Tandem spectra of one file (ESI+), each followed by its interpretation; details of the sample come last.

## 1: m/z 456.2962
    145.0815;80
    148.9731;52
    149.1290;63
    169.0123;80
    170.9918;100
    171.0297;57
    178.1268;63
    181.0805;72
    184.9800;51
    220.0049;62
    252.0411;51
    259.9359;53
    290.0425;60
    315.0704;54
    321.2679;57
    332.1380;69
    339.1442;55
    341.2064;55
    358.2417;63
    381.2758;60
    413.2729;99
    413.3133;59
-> Ion formula probably C24H42NO7+. Eluted at 11.7 min.

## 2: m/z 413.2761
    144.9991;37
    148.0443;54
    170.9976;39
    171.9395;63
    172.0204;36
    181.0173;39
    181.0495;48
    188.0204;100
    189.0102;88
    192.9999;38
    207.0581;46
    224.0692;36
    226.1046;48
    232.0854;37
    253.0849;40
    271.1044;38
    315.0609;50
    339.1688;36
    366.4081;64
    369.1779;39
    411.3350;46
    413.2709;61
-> Ion formula probably C20H37N4O5+. This spectrum alone may not be enough to confirm it. Eluted at 11.8 min.

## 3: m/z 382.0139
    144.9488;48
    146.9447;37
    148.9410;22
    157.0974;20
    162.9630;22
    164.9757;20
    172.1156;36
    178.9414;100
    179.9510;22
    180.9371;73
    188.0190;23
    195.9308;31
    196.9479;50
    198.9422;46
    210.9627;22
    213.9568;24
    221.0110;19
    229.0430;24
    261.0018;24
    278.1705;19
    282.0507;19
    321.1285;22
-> Formula: undetermined. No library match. Eluted at 12.7 min.

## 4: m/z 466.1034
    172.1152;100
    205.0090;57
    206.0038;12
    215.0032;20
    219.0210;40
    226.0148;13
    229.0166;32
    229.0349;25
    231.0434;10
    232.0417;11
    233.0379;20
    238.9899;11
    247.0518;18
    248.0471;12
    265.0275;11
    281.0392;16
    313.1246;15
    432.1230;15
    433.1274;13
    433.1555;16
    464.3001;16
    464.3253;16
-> Formula: undetermined. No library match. Eluted at 12.8 min.

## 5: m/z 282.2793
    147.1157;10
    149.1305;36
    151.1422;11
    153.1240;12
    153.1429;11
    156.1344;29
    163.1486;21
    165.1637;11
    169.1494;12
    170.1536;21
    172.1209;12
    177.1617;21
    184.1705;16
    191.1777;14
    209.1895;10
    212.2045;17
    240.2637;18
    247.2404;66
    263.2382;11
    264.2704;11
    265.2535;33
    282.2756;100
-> Precursor loses NH3 to 265.2535. Low-mass fragments fit 165.1637 C12H21+. Formula: undetermined. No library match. Eluted at 13.0 min.

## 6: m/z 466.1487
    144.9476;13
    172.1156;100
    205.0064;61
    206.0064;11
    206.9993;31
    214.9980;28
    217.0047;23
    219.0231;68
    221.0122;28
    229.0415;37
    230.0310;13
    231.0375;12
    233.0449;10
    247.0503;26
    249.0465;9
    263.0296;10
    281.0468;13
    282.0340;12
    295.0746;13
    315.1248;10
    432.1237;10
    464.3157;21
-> Candidate ion formulas, none certain: C17H28N3O10S+ (85% of fragment height). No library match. Eluted at 13.1 min.

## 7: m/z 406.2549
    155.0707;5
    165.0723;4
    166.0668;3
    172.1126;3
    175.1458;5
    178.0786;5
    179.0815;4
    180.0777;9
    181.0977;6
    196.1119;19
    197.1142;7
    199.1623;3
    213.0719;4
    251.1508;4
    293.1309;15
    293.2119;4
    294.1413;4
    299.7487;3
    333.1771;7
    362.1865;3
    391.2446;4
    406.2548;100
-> Low-mass fragments fit 172.1126 C12H14N+, 155.0707 C8H11O3+. Formula: undetermined. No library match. Eluted at 13.1 min.

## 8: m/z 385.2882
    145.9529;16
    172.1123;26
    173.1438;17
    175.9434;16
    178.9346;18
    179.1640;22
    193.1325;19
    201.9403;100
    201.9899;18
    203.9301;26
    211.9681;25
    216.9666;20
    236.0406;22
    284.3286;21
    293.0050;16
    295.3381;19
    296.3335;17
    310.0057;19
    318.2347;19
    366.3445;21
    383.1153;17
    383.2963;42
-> Low-mass fragments fit 172.1123 C12H14N+. Formula: undetermined. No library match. Eluted at 13.3 min.

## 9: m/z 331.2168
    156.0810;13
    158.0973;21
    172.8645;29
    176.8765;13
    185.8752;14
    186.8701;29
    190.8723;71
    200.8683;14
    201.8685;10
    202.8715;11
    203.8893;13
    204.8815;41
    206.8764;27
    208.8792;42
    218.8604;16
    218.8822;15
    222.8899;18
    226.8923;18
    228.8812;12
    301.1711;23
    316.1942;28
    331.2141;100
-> Ion formula probably C23H27N2+. Much of the strong signal is not assigned to this ion. Eluted at 14.6 min.

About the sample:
Sample: run type: medium control; method: Bruker compact qTOF, 90% methanol; medium: 10% cheese curd agar; extract: acetonitrile
Data set: 20200311 Pseudomonas psychrophila sp JB418 MS2
